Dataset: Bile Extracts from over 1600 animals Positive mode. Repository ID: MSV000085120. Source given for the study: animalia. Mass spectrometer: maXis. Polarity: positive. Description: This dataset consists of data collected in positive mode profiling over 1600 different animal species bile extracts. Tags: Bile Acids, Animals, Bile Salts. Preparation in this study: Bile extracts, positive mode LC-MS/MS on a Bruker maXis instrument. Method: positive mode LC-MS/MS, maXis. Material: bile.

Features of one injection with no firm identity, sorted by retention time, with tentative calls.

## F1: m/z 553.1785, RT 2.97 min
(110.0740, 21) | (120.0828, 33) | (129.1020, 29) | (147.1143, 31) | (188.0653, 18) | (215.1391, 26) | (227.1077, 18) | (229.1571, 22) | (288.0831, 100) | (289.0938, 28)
Tentatively N-succinyl-phenylalanine, O=C(O)CCC(=O)NC(Cc1ccccc1)C(=O)O (C13H15NO5, [2M+Na]+). This ion alone may not settle the call. Confidence 0.51.
Fragment ions: 289.0938 C12H17O8+; 227.1077 C15H15O2+; 129.1020 C6H13N2O+

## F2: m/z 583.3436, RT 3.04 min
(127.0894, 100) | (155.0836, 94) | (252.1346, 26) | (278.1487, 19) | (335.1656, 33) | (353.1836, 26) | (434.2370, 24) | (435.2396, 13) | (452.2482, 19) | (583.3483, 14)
Best ion formula, uncertain: C27H47N6O8+.

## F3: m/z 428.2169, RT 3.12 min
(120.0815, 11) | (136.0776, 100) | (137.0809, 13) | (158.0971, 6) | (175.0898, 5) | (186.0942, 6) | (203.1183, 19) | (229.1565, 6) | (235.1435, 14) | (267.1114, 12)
C23H30N3O5+; most likely C23H29N3O5 as [M+H]+. No structure assigned. Some main peaks are unassigned, so the spectrum may be mixed.

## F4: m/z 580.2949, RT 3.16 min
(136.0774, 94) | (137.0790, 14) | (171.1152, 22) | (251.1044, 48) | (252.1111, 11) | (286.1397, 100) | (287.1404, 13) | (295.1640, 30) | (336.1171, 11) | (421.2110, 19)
Best ion formula, uncertain: C27H42N5O9+. Confidence 0.80.
Fragment ions: 421.2110 C20H29N4O6+; 336.1171 C10H18N5O8+; 286.1397 C12H20N3O5+; 252.1111 C10H14N5O3+; 251.1044 C12H15N2O4+; 136.0774 C8H10NO+

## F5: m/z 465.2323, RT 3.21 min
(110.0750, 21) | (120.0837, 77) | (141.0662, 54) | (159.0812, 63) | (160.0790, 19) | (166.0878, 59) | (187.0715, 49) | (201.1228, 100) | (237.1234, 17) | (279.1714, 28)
Best ion formula, uncertain: C22H33N4O7+. Confidence 0.56.
Fragment ions: 279.1714 C15H23N2O3+; 237.1234 C12H17N2O3+; 187.0715 C7H11N2O4+; 166.0878 C9H12NO2+; 159.0812 C11H11O+; 141.0662 C6H9N2O2+

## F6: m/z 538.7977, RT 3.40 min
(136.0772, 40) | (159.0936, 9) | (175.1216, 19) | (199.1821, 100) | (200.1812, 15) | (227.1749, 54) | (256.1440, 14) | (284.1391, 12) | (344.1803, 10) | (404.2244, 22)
Small ions: 136.0772 C8H10NO+. Commonly read as 136.0772 (tyrosine immonium), though other structures fit.

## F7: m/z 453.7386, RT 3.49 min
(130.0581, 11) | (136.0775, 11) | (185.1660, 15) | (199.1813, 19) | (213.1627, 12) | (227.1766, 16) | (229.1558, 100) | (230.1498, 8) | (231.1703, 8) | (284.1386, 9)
Small ions: 136.0775 C8H10NO+.

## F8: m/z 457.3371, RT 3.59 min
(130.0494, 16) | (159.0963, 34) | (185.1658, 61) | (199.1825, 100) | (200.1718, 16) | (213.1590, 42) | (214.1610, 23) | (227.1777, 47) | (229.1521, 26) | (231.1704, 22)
Best ion formula, uncertain: C23H45N4O5+. Confidence 0.54.
Fragment ions: 231.1704 C11H23N2O3+; 227.1777 C12H23N2O2+; 214.1610 C15H20N+; 199.1825 C11H23N2O+; 185.1658 C10H21N2O+

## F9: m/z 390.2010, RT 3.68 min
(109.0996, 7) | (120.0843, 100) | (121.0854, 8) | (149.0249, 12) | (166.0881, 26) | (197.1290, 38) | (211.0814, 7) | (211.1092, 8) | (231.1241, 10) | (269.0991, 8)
Best ion formula, uncertain: C20H28N3O5+. Some main peaks are unassigned, so the spectrum may be mixed.

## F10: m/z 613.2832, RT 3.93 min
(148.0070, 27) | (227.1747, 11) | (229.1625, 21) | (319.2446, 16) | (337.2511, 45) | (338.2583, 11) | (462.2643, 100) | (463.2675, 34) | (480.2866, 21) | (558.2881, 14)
Tentatively 3-Sulfocholyltaurine, CC(CCC(=O)NCCS(=O)(=O)O)C1CCC2C3C(O)CC4CC(OS(=O)(=O)O)CCC4(C)C3CC(O)C12C or a related isomer (C26H45NO10S2, [M+NH4]+). Class: Steroids and steroid derivatives. This scan alone may not settle the call. Confidence 0.52.
Fragment ions: 338.2583 C19H34N2O3+•; 229.1625 C13H25OS+; 148.0070 C4H6NO3S+
Possible structures for C26H45NO10S2 [M+NH4]+ (probability): 3-Sulfocholyltaurine, CC(CCC(=O)NCCS(=O)(=O)O)C1CCC2C3C(O)CC4CC(OS(=O)(=O)O)CCC4(C)C3CC(O)C12C (0.25); CC(CCC(=O)NCCS(=O)(=O)O)C1CCC2C3C(OS(=O)(=O)O)CC4CC(O)CCC4(C)C3CC(O)C12C (0.12); CC(CCC(=O)NCCS(=O)(=O)O)C1CCC2C3C(O)CC4CC(O)CCC4(C)C3CC(OS(=O)(=O)O)C12C (in silico) (0.03); other (0.60)

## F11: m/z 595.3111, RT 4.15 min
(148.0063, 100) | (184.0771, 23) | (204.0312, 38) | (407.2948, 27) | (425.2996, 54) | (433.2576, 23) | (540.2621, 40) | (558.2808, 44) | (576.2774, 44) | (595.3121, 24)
Unknown.

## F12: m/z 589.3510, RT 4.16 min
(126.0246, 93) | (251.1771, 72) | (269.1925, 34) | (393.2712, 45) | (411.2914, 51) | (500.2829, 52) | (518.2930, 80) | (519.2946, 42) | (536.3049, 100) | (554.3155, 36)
Best ion formula, uncertain: C29H53N2O8S+. This ion alone may not settle the call. Confidence 0.66.
Fragment ions: 554.3155 C29H48NO7S+; 536.3049 C29H46NO6S+; 519.2946 C28H43N2O5S+; 269.1925 C19H25O+; 251.1771 C14H23N2O2+; 126.0246 C5H6N2S+•

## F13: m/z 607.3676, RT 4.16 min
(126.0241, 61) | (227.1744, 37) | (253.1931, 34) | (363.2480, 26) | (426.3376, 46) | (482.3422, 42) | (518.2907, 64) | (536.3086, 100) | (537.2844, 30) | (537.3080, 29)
No annotation.

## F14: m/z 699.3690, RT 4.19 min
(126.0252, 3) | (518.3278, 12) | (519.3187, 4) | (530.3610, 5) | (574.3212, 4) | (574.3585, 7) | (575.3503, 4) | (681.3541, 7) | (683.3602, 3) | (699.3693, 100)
No confident match or formula.

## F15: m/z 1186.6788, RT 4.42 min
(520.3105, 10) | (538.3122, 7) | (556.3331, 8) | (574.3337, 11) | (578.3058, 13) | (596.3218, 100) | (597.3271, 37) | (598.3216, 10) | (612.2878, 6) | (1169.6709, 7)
Best ion formula, uncertain: C60H100NO22+. This ion alone may not settle the call. Some main peaks are unassigned, so the spectrum may be mixed.

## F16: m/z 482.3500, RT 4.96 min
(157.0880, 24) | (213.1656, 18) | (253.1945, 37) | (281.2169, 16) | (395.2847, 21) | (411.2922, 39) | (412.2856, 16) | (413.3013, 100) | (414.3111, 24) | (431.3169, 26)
No annotation.

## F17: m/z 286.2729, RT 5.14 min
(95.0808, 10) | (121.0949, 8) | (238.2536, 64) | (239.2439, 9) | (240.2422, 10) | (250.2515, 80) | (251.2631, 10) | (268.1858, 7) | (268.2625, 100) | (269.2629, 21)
Best ion formula, uncertain: C17H36NO2+. This ion alone may not settle the call.

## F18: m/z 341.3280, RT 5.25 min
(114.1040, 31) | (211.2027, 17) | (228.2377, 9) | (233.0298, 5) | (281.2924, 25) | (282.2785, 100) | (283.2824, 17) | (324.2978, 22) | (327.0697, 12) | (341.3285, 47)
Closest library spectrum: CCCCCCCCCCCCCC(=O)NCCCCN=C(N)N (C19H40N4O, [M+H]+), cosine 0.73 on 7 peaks; too weak to name it. Tentative formulas, best first: C19H41N4O+ (27% of fragment height).

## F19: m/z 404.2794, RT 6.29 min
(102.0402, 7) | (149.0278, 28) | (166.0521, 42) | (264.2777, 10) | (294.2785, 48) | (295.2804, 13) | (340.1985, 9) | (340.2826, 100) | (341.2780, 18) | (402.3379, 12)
Best ion formula, uncertain: C21H42NO4S+.

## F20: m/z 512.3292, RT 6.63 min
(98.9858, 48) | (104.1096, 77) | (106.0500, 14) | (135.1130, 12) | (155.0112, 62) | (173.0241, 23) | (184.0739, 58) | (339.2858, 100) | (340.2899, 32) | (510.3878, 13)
Best ion formula, uncertain: C24H51NO8P+. This scan alone may not settle the call.

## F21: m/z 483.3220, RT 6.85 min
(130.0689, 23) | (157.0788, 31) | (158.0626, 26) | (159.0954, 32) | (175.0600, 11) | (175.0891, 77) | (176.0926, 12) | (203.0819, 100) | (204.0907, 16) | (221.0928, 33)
Best ion formula, uncertain: C29H43N2O4+. Some main peaks are unassigned, so the spectrum may be mixed.

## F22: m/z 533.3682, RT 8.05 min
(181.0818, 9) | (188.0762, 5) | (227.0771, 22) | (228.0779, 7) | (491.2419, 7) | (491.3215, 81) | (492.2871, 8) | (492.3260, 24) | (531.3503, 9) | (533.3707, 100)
Ion formula C32H50N2NaO3+; adduct and structure open. This ion alone may not settle the call.

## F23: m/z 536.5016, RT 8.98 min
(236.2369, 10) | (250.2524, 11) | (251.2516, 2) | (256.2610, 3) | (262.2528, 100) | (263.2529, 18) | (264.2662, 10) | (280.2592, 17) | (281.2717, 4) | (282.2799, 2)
A weak lead: Cer 34:2;O2, C34H65NO3, [M+H]+. Confidence 0.54.
Fragment ions: 262.2528 C18H32N+; 250.2524 C17H32N+; 236.2369 C16H30N+
